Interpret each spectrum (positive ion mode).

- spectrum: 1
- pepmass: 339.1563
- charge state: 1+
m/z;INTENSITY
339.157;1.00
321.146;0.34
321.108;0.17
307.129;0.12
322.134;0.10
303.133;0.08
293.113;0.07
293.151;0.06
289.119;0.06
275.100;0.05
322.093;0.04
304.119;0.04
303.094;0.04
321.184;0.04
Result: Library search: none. No formula scored well. Eluted at 163 s.

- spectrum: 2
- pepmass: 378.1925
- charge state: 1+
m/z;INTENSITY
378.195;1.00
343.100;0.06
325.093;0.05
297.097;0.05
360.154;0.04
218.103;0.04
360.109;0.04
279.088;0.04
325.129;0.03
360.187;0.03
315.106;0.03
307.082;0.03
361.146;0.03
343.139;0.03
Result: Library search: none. No formula scored well. Eluted at 168 s.

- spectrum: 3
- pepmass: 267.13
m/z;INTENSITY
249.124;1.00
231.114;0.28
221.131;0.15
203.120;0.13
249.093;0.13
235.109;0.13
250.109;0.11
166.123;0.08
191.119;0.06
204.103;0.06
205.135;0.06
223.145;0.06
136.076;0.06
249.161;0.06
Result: Probably not a sample metabolite as such: calcium adduct ion, CaC10H27O3S+. Confidence 0.51. Eluted at 156 s.

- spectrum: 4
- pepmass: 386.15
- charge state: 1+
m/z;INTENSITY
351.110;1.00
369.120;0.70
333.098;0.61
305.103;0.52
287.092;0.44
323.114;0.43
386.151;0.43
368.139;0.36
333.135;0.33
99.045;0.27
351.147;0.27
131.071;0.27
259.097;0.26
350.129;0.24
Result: Probably not a sample metabolite as such: calcium adduct ion, CaC16H28NO7+. Confidence 0.64. Eluted at 164 s.

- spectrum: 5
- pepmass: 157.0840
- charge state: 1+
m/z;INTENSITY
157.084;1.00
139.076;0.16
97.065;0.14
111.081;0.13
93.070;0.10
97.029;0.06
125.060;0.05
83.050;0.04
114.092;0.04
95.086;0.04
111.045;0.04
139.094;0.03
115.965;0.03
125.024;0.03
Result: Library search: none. No formula scored well. By mass alone: 111.045 C6H7O2+, 97.029 C5H5O2+, 83.050 C5H7O+. Eluted at 160 s.

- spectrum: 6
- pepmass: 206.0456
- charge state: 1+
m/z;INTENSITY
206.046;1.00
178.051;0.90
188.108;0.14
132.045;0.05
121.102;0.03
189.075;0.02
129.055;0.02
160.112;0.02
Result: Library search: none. No formula scored well. Eluted at 165 s.

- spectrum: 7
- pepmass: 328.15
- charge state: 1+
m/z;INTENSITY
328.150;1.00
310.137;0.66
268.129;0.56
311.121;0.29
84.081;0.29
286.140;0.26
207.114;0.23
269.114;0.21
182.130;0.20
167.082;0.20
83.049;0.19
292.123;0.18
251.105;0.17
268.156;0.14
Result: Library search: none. No formula scored well. By mass alone: 167.082 C8H11N2O2+, 84.081 C5H10N+, 83.049 C5H7O+. Commonly read as 84.081 (lysine or pipecolate immonium), though other structures fit. Eluted at 158 s.

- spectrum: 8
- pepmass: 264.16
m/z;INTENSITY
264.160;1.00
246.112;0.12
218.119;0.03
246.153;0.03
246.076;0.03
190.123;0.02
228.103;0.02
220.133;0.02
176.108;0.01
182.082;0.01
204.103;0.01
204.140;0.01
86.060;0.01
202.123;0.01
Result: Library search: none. No formula scored well. By mass alone: 86.060 C4H8NO+. Eluted at 156 s.

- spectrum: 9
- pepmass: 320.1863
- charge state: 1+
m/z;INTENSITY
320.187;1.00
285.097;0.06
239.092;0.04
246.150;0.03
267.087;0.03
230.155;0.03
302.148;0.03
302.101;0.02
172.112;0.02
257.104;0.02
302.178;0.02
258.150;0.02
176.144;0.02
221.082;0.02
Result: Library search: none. No formula scored well. By mass alone: 172.112 C12H14N+. Eluted at 167 s.

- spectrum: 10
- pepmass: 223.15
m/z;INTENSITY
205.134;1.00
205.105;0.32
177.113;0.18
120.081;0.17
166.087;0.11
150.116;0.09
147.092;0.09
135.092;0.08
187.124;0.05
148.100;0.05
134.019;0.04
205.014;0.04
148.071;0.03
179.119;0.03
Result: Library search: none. No formula scored well. Eluted at 158 s.

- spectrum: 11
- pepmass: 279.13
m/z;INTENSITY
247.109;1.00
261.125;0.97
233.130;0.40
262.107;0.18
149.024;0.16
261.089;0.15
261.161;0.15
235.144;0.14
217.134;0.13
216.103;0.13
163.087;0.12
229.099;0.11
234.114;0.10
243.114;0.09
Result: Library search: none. No formula scored well. Eluted at 162 s.

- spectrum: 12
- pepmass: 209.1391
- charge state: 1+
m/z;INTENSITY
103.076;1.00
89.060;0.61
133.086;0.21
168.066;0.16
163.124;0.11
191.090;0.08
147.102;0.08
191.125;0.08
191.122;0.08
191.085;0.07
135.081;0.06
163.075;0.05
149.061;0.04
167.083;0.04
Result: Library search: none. No formula scored well. By mass alone: 147.102 C7H15O3+, 133.086 C6H13O3+, 103.076 C5H11O2+, 89.060 C4H9O2+. Commonly read as 133.086 (polyethylene glycol unit), 89.060 (polyethylene glycol unit), though other structures fit. Eluted at 170 s.

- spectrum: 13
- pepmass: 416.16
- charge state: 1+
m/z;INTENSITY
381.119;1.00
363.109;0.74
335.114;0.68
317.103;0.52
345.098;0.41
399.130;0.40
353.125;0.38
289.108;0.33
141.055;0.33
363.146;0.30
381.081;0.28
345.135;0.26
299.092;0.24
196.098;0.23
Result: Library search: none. No formula scored well. By mass alone: 141.055 C7H9O3+. Eluted at 168 s.

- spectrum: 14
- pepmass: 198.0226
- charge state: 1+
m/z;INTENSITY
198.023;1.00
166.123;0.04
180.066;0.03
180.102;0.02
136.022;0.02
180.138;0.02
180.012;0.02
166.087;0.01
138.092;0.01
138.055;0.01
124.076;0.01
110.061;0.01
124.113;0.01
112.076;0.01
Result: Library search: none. No formula scored well. By mass alone: 138.055 C7H8NO2+, 110.061 C6H8NO+. Eluted at 157 s.

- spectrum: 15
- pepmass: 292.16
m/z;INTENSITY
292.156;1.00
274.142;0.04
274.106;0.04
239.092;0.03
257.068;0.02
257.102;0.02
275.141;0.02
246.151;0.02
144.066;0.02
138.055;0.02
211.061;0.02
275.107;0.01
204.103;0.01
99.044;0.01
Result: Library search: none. No formula scored well. Eluted at 158 s.

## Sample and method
Source given for the study: environmental samples
Acquired on: Q Exactive
This injection: material: reef seawater dissolved organic matter (PPL extract); setting: coral reef, Moorea; extract: solid-phase extraction (PPL)
Title: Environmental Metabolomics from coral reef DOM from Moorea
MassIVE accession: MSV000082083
